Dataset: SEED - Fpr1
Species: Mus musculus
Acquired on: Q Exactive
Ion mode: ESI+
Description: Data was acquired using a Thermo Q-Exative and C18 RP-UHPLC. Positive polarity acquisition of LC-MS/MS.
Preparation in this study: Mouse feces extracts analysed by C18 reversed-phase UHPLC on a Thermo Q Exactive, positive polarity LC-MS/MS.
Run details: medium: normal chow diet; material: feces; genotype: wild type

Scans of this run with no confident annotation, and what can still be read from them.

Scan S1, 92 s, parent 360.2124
72.0811 : 5 <C4H10N+>
86.0965 : 100 <C5H12N+>
87.0998 : 3
118.0860 : 4 <C5H12NO2+>
171.0918 : 3
196.1442 : 4
199.1803 : 41 <C11H23N2O+>
227.1755 : 13 <C12H23N2O2+>
247.1286 : 6 <C10H19N2O5+>
What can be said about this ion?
Ion C16H30N3O6+, likely [M+H]+ of C16H29N3O6; structure open.
Possible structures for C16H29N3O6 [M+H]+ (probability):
  Ile-Ile-Asp, CCC(C)C(N)C(=O)NC(C(=O)NC(CC(=O)O)C(=O)O)C(C)CC, p=0.11
  Ile-Leu-Asp, CCC(C)C(N)C(=O)NC(CC(C)C)C(=O)NC(CC(=O)O)C(=O)O, p=0.09
  Leu-Ile-Asp, CCC(C)C(NC(=O)C(N)CC(C)C)C(=O)NC(CC(=O)O)C(=O)O, p=0.08
  Leu-Leu-Asp, CC(C)CC(N)C(=O)NC(CC(C)C)C(=O)NC(CC(=O)O)C(=O)O, p=0.06
  something else, p=0.66

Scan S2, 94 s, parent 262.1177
56.0500 : 12 <C3H6N+>
70.0655 : 9 <C4H8N+>
84.0809 : 12 <C5H10N+>
85.0397 : 11 <C3H5N2O+>
86.0966 : 24 <C5H12N+>
104.0528 : 25
109.1013 : 3
120.0803 : 4
130.0652 : 18 <C9H8N+>
130.0860 : 5 <C6H12NO2+>
132.0807 : 30 <C9H10N+>
132.1022 : 5
136.0756 : 5 <C8H10NO+>
146.0598 : 17 <C9H8NO+>
159.0915 : 4 <C10H11N2+>
170.0596 : 6 <C11H8NO+>
187.0862 : 4
188.0706 : 100 <C11H10NO2+>
189.0741 : 4
205.0972 : 21 <C11H13N2O2+>
216.1129 : 18 <C12H14N3O+>
244.1077 : 5 <C13H14N3O2+>
262.1168 : 11 <C13H16N3O3+ precursor>
Which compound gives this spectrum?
[M+H]+ of C13H15N3O3; probably Glycyl-tryptophan, NCC(=O)NC(Cc1c[nH]c2ccccc12)C(=O)O or a near isomer. Likely class: Carboxylic acids and derivatives.
Possible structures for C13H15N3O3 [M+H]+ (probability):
  Glycyl-tryptophan, NCC(=O)NC(Cc1c[nH]c2ccccc12)C(=O)O, p=0.73
  something else, p=0.27

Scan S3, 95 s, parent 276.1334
70.0655 : 5 <C4H8N+>
84.0806 : 3
99.0553 : 10 <C4H7N2O+>
130.0653 : 5 <C9H8N+>
132.0805 : 4 <C9H10N+>
146.0599 : 12 <C9H8NO+>
159.0919 : 6 <C10H11N2+>
188.0705 : 100 <C11H10NO2+>
205.0971 : 49 <C11H13N2O2+>
206.1003 : 3
230.1280 : 6 <C13H16N3O+>
258.1234 : 3
276.1336 : 12 <C14H18N3O3+ precursor>
Best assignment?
[M+H]+ of C14H17N3O3; probably Alanyl-tryptophan, CC(N)C(=O)NC(Cc1c[nH]c2ccccc12)C(=O)O or a near isomer. Likely class: Carboxylic acids and derivatives.
Possible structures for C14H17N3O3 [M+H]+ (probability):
  Alanyl-tryptophan, CC(N)C(=O)NC(Cc1c[nH]c2ccccc12)C(=O)O, p=0.74
  something else, p=0.26

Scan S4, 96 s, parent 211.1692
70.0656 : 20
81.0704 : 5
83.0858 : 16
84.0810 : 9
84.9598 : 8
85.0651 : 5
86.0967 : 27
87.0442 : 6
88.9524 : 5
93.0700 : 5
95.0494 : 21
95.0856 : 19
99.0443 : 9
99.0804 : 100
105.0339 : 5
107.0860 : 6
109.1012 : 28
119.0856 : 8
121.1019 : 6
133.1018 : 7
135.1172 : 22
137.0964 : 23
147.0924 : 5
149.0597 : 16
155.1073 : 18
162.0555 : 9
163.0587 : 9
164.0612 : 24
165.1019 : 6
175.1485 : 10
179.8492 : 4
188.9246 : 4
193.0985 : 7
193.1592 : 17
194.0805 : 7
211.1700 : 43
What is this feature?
Losses from the precursor: H2O to 193.1592, 2 H2O to 175.1485, C4H8 to 155.1073. Low-mass fragments fit 155.1073 C9H15O2+, 137.0964 C9H13O+, 135.1172 C10H15+, 121.1019 C9H13+, 109.1012 C8H13+, 107.0860 C8H11+, 99.0443 C5H7O2+, 95.0856 C7H11+, 95.0494 C6H7O+, 93.0700 C7H9+, 87.0442 C4H7O2+, 83.0858 C6H11+, 81.0704 C6H9+. Formula: undetermined. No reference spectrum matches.

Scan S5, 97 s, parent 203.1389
69.0701 : 5 <C5H9+>
75.0555 : 22 <C2H7N2O+>
84.9597 : 4
86.0965 : 100 <C5H12N+>
87.0997 : 3
129.1386 : 3
138.0552 : 6
139.0752 : 5 <C8H11O2+>
139.9822 : 4
143.1179 : 93 <C7H15N2O+>
144.1217 : 5
146.1175 : 40 <C7H16NO2+>
162.0076 : 3
171.1129 : 4 <C8H15N2O2+>
203.1398 : 4 <C9H19N2O3+ precursor>
Which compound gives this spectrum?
[M+H]+ of C9H18N2O3; a weak lead is methyl (2S)-2-[(2-aminoacetyl)amino]-4-methylpentanoate, COC(=O)C(CC(C)C)NC(=O)CN or something close to it. Likely class: Carboxylic acids and derivatives.
Possible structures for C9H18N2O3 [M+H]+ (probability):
  methyl (2S)-2-[(2-aminoacetyl)amino]-4-methylpentanoate, COC(=O)C(CC(C)C)NC(=O)CN, p=0.64
  methyl (2S,3S)-2-[(2-aminoacetyl)amino]-3-methylpentanoate, CCC(C)C(NC(=O)CN)C(=O)OC, p=0.03
  something else, p=0.33

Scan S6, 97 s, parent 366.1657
70.0653 : 7 <C4H8N+>
72.0811 : 11 <C4H10N+>
84.0444 : 12 <C4H6NO+>
84.0808 : 9 <C5H10N+>
86.0965 : 13 <C5H12N+>
102.0549 : 60 <C4H8NO2+>
120.0807 : 41 <C8H10N+>
128.0702 : 3
147.1128 : 3
155.0814 : 34 <C7H11N2O2+>
166.0863 : 37 <C9H12NO2+>
173.0920 : 100 <C7H13N2O3+>
201.0868 : 59 <C8H13N2O4+>
201.1233 : 7 <C9H17N2O3+>
231.1127 : 6 <C13H15N2O2+>
277.1175 : 9 <C14H17N2O4+>
Best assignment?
[M+H]+ of C17H23N3O6; a weak lead is Glu-Ala-Phe, CC(NC(=O)C(N)CCC(=O)O)C(=O)NC(Cc1ccccc1)C(=O)O or something close to it.
Possible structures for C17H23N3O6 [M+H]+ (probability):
  Glu-Ala-Phe, CC(NC(=O)C(N)CCC(=O)O)C(=O)NC(Cc1ccccc1)C(=O)O, p=0.42
  something else, p=0.58

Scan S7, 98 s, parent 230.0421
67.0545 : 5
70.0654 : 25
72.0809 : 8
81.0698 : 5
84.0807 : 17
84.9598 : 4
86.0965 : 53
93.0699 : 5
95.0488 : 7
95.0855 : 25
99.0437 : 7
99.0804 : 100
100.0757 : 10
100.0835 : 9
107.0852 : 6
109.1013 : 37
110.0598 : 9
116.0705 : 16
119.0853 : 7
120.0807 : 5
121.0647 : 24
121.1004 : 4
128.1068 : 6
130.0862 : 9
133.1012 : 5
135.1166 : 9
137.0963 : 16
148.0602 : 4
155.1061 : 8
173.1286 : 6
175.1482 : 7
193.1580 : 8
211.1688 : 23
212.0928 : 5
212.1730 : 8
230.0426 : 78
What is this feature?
Ion formula probably C10H9NNaO4+. This ion alone may not settle the call. Much of the strong signal is not assigned to this ion.

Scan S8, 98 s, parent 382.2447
70.0654 : 4 <C4H8N+>
84.0808 : 3
86.0965 : 21 <C5H12N+>
110.0712 : 100 <C5H8N3+>
138.0662 : 11 <C6H8N3O+>
178.1338 : 28 <C10H16N3+>
206.1292 : 4
223.1554 : 80 <C11H19N4O+>
224.1582 : 4
245.1857 : 3
251.1500 : 43 <C12H19N4O2+>
346.2231 : 3
382.2456 : 16 <C18H32N5O4+ precursor>
What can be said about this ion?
[M+H]+ of C18H31N5O4; a weak lead is CCC(C)C(NC(=O)C(NC(=O)C(N)Cc1cnc[nH]1)C(C)CC)C(=O)O or something close to it. Likely class: Polypeptides.
Possible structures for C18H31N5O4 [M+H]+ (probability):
  CC(C)CC(NC(=O)C(CC(C)C)NC(=O)C(N)Cc1cnc[nH]1)C(=O)O, p=0.16
  CCC(C)C(NC(=O)C(CC(C)C)NC(=O)C(N)Cc1cnc[nH]1)C(=O)O, p=0.08
  CCC(C)C(NC(=O)C(NC(=O)C(N)Cc1cnc[nH]1)C(C)CC)C(=O)O, p=0.08
  CCC(C)C(NC(=O)C(N)Cc1cnc[nH]1)C(=O)NC(CC(C)C)C(=O)O, p=0.06
  something else, p=0.62

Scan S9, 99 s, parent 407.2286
70.0655 : 5 <C4H8N+>
84.0444 : 9 <C4H6NO+>
84.0809 : 4 <C5H10N+>
86.0965 : 56 <C5H12N+>
101.0709 : 4 <C4H9N2O+>
120.0808 : 59 <C8H10N+>
130.0499 : 58 <C5H8NO3+>
147.0764 : 100 <C5H11N2O3+>
233.1648 : 41 <C14H21N2O+>
260.1606 : 5 <C11H22N3O4+>
261.1596 : 7 <C15H21N2O2+>
323.1958 : 7 <C17H27N2O4+>
What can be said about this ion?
[M+H]+ of C20H30N4O5; a weak lead is Leu-Phe-Gln, CC(C)CC(N)C(=O)NC(Cc1ccccc1)C(=O)NC(CCC(N)=O)C(=O)O or something close to it. Likely class: Polypeptides.
Possible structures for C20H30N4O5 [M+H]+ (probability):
  Leu-Phe-Gln, CC(C)CC(N)C(=O)NC(Cc1ccccc1)C(=O)NC(CCC(N)=O)C(=O)O, p=0.21
  Ile-Phe-Gln, CCC(C)C(N)C(=O)NC(Cc1ccccc1)C(=O)NC(CCC(N)=O)C(=O)O, p=0.18
  something else, p=0.61

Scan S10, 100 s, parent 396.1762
56.0499 : 3
70.0654 : 5 <C4H8N+>
72.0811 : 5 <C4H10N+>
74.0602 : 25 <C3H8NO+>
84.0444 : 15 <C4H6NO+>
86.0964 : 3
101.0709 : 17 <C4H9N2O+>
102.0549 : 17 <C4H8NO2+>
120.0807 : 16 <C8H10N+>
140.0705 : 42 <C7H10NO2+>
159.0764 : 5 <C6H11N2O3+>
166.0861 : 19 <C9H12NO2+>
168.0655 : 28 <C8H10NO3+>
170.0448 : 6 <C7H8NO4+>
185.0919 : 21 <C8H13N2O3+>
203.1025 : 100 <C8H15N2O4+>
231.0966 : 58 <C9H15N2O5+>
277.1201 : 9
What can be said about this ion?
[M+H]+ of C18H25N3O7; a weak lead is Thr-Glu-Phe, CC(O)C(N)C(=O)NC(CCC(=O)O)C(=O)NC(Cc1ccccc1)C(=O)O or something close to it. Likely class: Carboxylic acids and derivatives.
Possible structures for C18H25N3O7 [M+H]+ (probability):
  Thr-Glu-Phe, CC(O)C(N)C(=O)NC(CCC(=O)O)C(=O)NC(Cc1ccccc1)C(=O)O, p=0.68
  Glu-Thr-Phe, CC(O)C(NC(=O)C(N)CCC(=O)O)C(=O)NC(Cc1ccccc1)C(=O)O, p=0.07
  something else, p=0.25

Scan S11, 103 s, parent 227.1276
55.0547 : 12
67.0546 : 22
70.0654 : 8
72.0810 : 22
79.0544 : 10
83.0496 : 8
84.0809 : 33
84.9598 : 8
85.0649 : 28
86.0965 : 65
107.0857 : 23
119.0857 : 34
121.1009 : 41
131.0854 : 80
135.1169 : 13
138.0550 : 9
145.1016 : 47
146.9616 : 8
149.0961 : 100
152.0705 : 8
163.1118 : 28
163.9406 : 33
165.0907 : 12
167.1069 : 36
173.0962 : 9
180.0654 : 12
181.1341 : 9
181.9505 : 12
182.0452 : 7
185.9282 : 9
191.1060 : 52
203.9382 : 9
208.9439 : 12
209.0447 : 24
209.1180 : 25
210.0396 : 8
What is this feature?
Losses from the precursor: H2O to 209.1180, 2 H2O to 191.1060, C2H4O2 to 167.1069, CH2O2 + H2O to 163.1118. Low-mass fragments fit 163.1118 C11H15O+, 149.0961 C10H13O+, 135.1169 C10H15+, 121.1009 C9H13+, 119.0857 C9H11+, 107.0857 C8H11+, 86.0965 C5H12N+, 85.0649 C5H9O+, 84.0809 C5H10N+, 83.0496 C5H7O+, 79.0544 C6H7+, 72.0810 C4H10N+, 70.0654 C4H8N+, 67.0546 C5H7+, 55.0547 C4H7+. Commonly read as 86.0965 (leucine or isoleucine immonium), 84.0809 (lysine or pipecolate immonium), though other structures fit. Formula: undetermined. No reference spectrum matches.

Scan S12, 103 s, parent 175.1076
69.0338 : 10 <C4H5O+>
72.0811 : 4 <C4H10N+>
86.0965 : 100 <C5H12N+>
97.0077 : 14
106.9919 : 24
125.0025 : 51
126.9554 : 4
129.1016 : 7 <C6H13N2O+>
130.1122 : 5
132.1020 : 23 <C6H14NO2+>
144.9660 : 3
151.9375 : 5
158.0028 : 14
What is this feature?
Ion formula probably C7H15N2O3+. This spectrum alone may not be enough to confirm it.
Possible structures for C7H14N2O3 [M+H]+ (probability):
  CC(C)CC(NC(N)=O)C(=O)O, p=0.27
  2-(carbamoylamino)-3-methylpentanoic acid, CCC(C)C(NC(N)=O)C(=O)O, p=0.06
  something else, p=0.67

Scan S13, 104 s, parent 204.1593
84.0443 : 4 <C4H6NO+>
86.0962 : 4 <C5H12N+>
126.0547 : 4
128.9505 : 6
138.0548 : 10
139.0751 : 5
139.9816 : 7
144.1382 : 100 <C8H18NO+>
145.1413 : 5
146.9610 : 4
163.9402 : 8
181.9505 : 6
188.0701 : 3
204.1598 : 21 <C10H22NO3+ precursor>
What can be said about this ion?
Ion formula probably C10H22NO3+.

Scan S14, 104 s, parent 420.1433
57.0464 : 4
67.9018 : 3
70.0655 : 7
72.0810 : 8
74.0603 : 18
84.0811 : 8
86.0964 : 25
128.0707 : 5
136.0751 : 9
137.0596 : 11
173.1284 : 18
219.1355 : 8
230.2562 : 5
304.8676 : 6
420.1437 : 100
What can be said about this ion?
Low-mass fragments fit 128.0707 C6H10NO2+, 86.0964 C5H12N+, 84.0811 C5H10N+, 74.0603 C3H8NO+, 72.0810 C4H10N+, 70.0655 C4H8N+. Commonly read as 86.0964 (leucine or isoleucine immonium), 84.0811 (lysine or pipecolate immonium), 70.0655 (proline immonium), though other structures fit. Ranked ion formulas (unconfirmed): C16H26N3O8S+ (80% of fragment height). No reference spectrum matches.

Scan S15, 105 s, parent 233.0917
60.0450 : 15 <C2H6NO+>
74.0239 : 23 <C2H4NO2+>
74.0604 : 7 <C3H8NO+>
84.9597 : 13
86.0964 : 30
87.0440 : 8 <C4H7O2+>
104.0706 : 7
118.0648 : 4 <C8H8N+>
130.0496 : 12 <C5H8NO3+>
130.0646 : 14 <C9H8N+>
132.0805 : 10 <C9H10N+>
144.0805 : 11 <C10H10N+>
146.0602 : 30 <C9H8NO+>
146.1177 : 40
148.0602 : 9
158.9278 : 3
159.0917 : 28 <C10H11N2+>
160.0757 : 100 <C10H10NO+>
161.0793 : 5
170.0601 : 5 <C11H8NO+>
173.1284 : 15
174.0549 : 19 <C10H8NO2+>
174.1485 : 12
176.9379 : 5
187.0864 : 35 <C11H11N2O+>
188.0703 : 36 <C11H10NO2+>
204.9335 : 5
210.9505 : 12
216.0654 : 26 <C12H10NO3+>
228.9615 : 4
233.0927 : 5 <C12H13N2O3+ precursor>
Annotation?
Ion C12H13N2O3+, likely [M+H]+ of C12H12N2O3; structure open.
Possible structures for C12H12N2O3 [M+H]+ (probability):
  1-formyl-d-tryptophan, NC(Cc1cn(C=O)c2ccccc12)C(=O)O, p=0.12
  O=CNC(Cc1c[nH]c2ccccc12)C(=O)O, p=0.10
  something else, p=0.78

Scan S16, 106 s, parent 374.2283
84.0808 : 3
86.0965 : 100 <C5H12N+>
148.0604 : 12 <C5H10NO4+>
199.1804 : 48 <C11H23N2O+>
227.1754 : 18 <C12H23N2O2+>
261.1442 : 10 <C11H21N2O5+>
Annotation?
[M+H]+ of C17H31N3O6; a weak lead is Ile-Ile-Glu, CCC(C)C(N)C(=O)NC(C(=O)NC(CCC(=O)O)C(=O)O)C(C)CC or something close to it.
Possible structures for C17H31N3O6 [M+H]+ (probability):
  Ile-Ile-Glu, CCC(C)C(N)C(=O)NC(C(=O)NC(CCC(=O)O)C(=O)O)C(C)CC, p=0.17
  Leu-Leu-Glu, CC(C)CC(N)C(=O)NC(CC(C)C)C(=O)NC(CCC(=O)O)C(=O)O, p=0.10
  Ile-Leu-Glu, CCC(C)C(N)C(=O)NC(CC(C)C)C(=O)NC(CCC(=O)O)C(=O)O, p=0.07
  Leu-Ile-Glu, CCC(C)C(NC(=O)C(N)CC(C)C)C(=O)NC(CCC(=O)O)C(=O)O, p=0.05
  something else, p=0.61
